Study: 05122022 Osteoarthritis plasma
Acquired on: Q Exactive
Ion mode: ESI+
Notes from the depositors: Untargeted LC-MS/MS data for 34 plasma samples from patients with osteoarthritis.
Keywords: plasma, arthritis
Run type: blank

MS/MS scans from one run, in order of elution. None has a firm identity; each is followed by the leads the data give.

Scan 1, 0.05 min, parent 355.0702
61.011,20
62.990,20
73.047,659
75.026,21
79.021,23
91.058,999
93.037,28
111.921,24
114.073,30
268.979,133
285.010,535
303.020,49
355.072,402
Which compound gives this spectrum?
Reads as siloxane background ion.

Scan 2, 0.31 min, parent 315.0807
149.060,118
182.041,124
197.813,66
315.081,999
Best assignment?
Tentative composition C10H16N2NaO8+. Another ion of the same compound would help confirm this.

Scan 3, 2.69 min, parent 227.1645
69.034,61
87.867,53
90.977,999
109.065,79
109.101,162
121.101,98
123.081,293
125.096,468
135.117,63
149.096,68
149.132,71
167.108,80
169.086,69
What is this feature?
Tentative composition C13H23O3+. Another ion of the same compound would help confirm this. Much of the strong signal is not assigned to this ion.

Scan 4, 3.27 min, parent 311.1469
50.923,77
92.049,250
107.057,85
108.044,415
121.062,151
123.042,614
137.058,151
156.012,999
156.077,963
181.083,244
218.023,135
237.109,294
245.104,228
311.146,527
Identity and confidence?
Tentative composition C14H24NaO6+. This spectrum alone may not be enough to confirm it.

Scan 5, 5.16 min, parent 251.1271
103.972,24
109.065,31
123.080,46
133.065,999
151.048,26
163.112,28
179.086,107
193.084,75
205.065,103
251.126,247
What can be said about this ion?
Fragments: 179.086 C14H11+, 133.065 C9H9O+, 123.080 C8H11O+. C14H19O4+; most likely C14H18O4 as [M+H]+. No structure assigned.
Possible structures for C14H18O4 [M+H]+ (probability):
- 0.39 Cinoxate, CCOCCOC(=O)C=Cc1ccc(OC)cc1
- 0.61 not listed
